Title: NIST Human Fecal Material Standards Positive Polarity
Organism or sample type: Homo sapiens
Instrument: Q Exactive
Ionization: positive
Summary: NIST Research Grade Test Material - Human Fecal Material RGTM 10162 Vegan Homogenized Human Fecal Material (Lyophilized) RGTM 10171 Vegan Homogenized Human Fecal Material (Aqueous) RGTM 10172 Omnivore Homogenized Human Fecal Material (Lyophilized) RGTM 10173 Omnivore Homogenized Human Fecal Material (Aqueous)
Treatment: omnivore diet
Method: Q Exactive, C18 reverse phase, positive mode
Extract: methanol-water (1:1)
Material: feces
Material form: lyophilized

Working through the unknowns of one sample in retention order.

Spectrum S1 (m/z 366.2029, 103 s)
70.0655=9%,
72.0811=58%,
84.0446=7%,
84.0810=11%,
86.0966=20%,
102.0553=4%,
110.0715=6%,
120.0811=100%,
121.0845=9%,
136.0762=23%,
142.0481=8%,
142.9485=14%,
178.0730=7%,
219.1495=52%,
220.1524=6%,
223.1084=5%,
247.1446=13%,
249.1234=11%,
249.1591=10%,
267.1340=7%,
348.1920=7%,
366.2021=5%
Tentatively Val-Phe-Thr, CC(C)C(N)C(=O)NC(Cc1ccccc1)C(=O)NC(C(=O)O)C(C)O or a related isomer (C18H27N3O5, [M+H]+). Class: Polypeptides. Estimated probability 0.69.
Structure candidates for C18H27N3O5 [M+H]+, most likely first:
Val-Phe-Thr, CC(C)C(N)C(=O)NC(Cc1ccccc1)C(=O)NC(C(=O)O)C(C)O: 69%
something else: 31%

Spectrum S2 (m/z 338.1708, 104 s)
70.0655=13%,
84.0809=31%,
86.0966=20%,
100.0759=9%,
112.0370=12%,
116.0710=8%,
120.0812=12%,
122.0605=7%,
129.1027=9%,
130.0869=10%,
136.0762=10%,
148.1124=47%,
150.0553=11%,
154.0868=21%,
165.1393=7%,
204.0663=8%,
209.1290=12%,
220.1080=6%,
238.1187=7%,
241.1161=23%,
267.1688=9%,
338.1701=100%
Tentative composition C16H24N3O5+. A better scan would help confirm this. Estimated probability 0.72.
Structure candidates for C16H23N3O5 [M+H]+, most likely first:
Thr-Ala-Phe, CC(NC(=O)C(N)C(C)O)C(=O)NC(Cc1ccccc1)C(=O)O: 17%
Ala-Thr-Phe, CC(N)C(=O)NC(C(=O)NC(Cc1ccccc1)C(=O)O)C(C)O: 3%
something else: 80%

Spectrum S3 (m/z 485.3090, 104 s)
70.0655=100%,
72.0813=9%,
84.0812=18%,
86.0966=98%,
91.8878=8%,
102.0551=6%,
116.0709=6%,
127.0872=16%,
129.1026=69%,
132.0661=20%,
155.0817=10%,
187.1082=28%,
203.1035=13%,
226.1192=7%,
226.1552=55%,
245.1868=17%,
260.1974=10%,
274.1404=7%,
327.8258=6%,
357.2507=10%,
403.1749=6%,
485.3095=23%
Tentative composition C22H41N6O6+. This spectrum alone may not be enough to confirm it. Estimated probability 0.56.

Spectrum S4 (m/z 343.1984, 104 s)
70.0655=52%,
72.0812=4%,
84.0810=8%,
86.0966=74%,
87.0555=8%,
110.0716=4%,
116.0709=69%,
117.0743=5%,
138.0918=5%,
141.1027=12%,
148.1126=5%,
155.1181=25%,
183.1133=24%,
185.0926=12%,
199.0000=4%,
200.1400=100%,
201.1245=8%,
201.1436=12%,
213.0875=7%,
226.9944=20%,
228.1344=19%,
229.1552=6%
Tentatively Asn-Leu-Pro, CC(C)CC(NC(=O)C(N)CC(N)=O)C(=O)N1CCCC1C(=O)O or a related isomer (C15H26N4O5, [M+H]+). Class: Carboxylic acids and derivatives. Estimated probability 0.52.
Structure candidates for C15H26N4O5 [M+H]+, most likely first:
Asn-Ile-Pro, CCC(C)C(NC(=O)C(N)CC(N)=O)C(=O)N1CCCC1C(=O)O: 27%
Asn-Leu-Pro, CC(C)CC(NC(=O)C(N)CC(N)=O)C(=O)N1CCCC1C(=O)O: 9%
something else: 64%

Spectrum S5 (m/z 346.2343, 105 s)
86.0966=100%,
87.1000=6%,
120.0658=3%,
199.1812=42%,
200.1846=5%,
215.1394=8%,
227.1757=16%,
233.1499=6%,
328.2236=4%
Peaks explained: 227.1757 C12H23N2O2+, 215.1394 C10H19N2O3+, 199.1812 C11H23N2O+, 86.0966 C5H12N+. Tentatively Leu-Leu-Thr, CC(C)CC(N)C(=O)NC(CC(C)C)C(=O)NC(C(=O)O)C(C)O or a related isomer (C16H31N3O5, [M+H]+). Class: Polypeptides. Estimated probability 0.51.

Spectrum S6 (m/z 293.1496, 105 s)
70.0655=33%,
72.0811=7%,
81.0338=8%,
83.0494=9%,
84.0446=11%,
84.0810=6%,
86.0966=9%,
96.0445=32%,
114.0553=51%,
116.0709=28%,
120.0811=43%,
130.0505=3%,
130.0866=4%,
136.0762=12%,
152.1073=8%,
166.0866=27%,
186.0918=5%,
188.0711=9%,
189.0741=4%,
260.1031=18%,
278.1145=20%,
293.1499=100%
Tentative composition C15H21N2O4+. A better scan would help confirm this. Estimated probability 0.77.

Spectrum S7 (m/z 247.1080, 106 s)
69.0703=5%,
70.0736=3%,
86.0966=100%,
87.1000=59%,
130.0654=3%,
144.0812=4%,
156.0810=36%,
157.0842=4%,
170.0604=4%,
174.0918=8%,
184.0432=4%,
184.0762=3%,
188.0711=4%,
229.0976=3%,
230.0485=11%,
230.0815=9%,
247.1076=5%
Main product ions: 230.0815 C13H12NO3+, 174.0918 C11H12NO+, 156.0810 C11H10N+. Likely formula C13H14N2O3 ([M+H]+, ion C13H15N2O3+).

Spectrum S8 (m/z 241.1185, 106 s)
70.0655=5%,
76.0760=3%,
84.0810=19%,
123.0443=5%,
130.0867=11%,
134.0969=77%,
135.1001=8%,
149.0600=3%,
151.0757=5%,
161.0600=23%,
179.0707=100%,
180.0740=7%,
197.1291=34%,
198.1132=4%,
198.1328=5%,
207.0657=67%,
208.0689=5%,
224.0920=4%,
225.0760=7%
Peaks explained: 197.1291 C10H17N2O2+, 179.0707 C10H11O3+, 161.0600 C10H9O2+, 134.0969 C9H12N+, 130.0867 C6H12NO2+, 84.0810 C5H10N+. Tentative composition C11H17N2O4+. Estimated probability 0.89.

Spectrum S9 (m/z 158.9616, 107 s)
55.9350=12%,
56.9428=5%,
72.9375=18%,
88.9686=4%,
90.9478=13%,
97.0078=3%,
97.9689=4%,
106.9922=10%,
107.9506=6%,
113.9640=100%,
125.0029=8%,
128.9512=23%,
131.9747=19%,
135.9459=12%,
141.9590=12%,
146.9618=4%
Likely inorganic or metal-containing ion. Estimated probability 0.80.

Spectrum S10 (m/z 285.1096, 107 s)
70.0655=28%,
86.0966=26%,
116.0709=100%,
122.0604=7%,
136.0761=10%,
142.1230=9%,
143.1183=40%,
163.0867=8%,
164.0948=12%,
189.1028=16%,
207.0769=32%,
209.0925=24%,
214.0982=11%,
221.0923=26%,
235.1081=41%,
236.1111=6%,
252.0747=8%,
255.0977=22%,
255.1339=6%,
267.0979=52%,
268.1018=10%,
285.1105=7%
Main product ions: 267.0979 C12H15N2O5+, 221.0923 C11H13N2O3+, 207.0769 C10H11N2O3+, 116.0709 C5H10NO2+, 86.0966 C5H12N+, 70.0655 C4H8N+. Tentative composition C12H17N2O6+. Estimated probability 0.70.

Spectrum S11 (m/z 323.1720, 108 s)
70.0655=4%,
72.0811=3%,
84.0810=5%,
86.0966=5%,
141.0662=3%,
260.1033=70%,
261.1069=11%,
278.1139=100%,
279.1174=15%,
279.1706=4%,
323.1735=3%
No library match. Formula candidates: C15H23N4O4+, score 0.17. Mass differences fit C2H7N to 278.1139.

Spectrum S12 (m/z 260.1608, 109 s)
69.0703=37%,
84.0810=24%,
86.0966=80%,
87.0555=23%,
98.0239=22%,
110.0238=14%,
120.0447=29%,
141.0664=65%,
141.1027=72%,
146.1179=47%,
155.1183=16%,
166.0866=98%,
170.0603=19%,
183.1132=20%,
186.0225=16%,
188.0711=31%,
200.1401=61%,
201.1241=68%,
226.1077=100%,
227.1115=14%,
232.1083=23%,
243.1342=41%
Peaks explained: 201.1241 C9H17N2O3+, 200.1401 C9H18N3O2+, 166.0866 C9H12NO2+, 141.1027 C7H13N2O+, 141.0664 C6H9N2O2+, 86.0966 C5H12N+. Likely formula C11H21N3O4 ([M+H]+, ion C11H22N3O4+). Class: Carboxylic acids and derivatives. Estimated probability 0.96.
Structure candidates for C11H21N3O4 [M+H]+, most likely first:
CCC(C)C(NC(=O)C(N)CC(N)=O)C(=O)OC (in silico): 10%
something else: 90%

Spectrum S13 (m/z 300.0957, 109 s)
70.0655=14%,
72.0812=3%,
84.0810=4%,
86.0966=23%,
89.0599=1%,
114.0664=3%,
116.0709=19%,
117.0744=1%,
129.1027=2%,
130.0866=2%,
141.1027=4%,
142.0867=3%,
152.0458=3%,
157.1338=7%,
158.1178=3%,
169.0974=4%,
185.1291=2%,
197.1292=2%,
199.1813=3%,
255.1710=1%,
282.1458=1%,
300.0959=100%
Likely formula C13H15N3O4 ([M+Na]+, ion C13H15N3NaO4+). Another ion of the same compound would help confirm this. Estimated probability 0.78.

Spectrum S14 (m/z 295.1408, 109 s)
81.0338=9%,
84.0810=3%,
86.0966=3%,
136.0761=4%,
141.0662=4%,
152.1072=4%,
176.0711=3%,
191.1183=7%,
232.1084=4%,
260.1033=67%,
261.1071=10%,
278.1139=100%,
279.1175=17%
Peaks explained: 278.1139 C13H16N3O4+, 260.1033 C13H14N3O3+. Likely formula C13H15N3O4 ([M+NH4]+, ion C13H19N4O4+). Estimated probability 0.80.

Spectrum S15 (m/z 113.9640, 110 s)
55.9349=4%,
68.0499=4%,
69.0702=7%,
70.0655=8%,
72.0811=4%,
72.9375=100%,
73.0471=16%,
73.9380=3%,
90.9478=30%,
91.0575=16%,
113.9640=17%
Likely iron adduct ion: FeC2H4NO+. Estimated probability 0.97.

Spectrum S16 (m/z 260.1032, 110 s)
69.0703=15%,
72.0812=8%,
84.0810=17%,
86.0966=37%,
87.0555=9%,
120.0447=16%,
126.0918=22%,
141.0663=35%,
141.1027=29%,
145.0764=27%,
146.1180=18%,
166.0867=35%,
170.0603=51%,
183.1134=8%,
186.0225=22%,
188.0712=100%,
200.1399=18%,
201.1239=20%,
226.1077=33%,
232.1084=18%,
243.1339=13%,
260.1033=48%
Tentative composition C13H14N3O3+. Another ion of the same compound would help confirm this. Estimated probability 0.72.

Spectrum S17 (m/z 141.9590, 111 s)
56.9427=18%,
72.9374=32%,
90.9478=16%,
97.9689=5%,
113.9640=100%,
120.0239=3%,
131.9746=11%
Likely inorganic or metal-containing ion. Estimated probability 0.80.

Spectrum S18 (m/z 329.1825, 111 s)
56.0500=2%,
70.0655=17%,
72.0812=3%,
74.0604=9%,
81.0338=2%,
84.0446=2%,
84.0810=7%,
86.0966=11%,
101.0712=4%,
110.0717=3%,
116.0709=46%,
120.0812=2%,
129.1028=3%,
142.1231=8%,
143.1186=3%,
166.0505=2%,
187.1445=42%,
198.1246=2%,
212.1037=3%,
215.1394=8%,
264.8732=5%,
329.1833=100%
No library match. Formula candidates: C14H25N4O5+, score 0.85. The first would be C14H24N4O5 as [M+H]+. Fragments with one fitting formula: 116.0709 C5H10NO2+, 86.0966 C5H12N+, 70.0655 C4H8N+.

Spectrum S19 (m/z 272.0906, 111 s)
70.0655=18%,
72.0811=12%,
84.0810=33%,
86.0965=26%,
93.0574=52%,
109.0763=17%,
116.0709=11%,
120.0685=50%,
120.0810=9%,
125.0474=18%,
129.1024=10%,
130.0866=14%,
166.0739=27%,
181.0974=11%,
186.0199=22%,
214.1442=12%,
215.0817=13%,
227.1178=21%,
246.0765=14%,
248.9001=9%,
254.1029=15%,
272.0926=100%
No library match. No confident formula. Fragments with one fitting formula: 86.0965 C5H12N+, 84.0810 C5H10N+, 70.0655 C4H8N+.

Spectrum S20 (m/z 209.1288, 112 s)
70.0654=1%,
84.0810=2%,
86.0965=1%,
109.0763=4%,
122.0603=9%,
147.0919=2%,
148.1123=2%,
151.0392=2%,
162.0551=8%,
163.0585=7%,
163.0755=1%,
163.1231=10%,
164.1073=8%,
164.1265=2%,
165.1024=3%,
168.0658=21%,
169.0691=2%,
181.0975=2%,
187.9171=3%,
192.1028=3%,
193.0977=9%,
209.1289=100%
Tentative composition C11H17N2O2+. This spectrum alone may not be enough to confirm it. Estimated probability 0.69.

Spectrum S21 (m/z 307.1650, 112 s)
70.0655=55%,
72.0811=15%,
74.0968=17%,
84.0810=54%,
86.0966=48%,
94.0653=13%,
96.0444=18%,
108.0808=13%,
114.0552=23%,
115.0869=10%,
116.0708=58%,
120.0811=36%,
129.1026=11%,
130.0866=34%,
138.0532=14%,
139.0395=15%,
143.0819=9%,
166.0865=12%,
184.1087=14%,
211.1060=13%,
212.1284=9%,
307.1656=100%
Assigned ions: 116.0708 C5H10NO2+, 84.0810 C5H10N+, 70.0655 C4H8N+. Tentative composition C16H23N2O4+. Estimated probability 0.53.

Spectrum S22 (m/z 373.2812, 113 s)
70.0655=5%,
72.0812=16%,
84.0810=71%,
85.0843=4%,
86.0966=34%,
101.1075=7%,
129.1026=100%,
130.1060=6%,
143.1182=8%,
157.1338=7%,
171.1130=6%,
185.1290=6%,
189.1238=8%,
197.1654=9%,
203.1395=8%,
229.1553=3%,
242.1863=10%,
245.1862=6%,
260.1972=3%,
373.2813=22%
Tentatively Lys-Ile-Leu, CCC(C)C(NC(=O)C(N)CCCCN)C(=O)NC(CC(C)C)C(=O)O or a related isomer (C18H36N4O4, [M+H]+). Class: Polypeptides. Estimated probability 0.52.
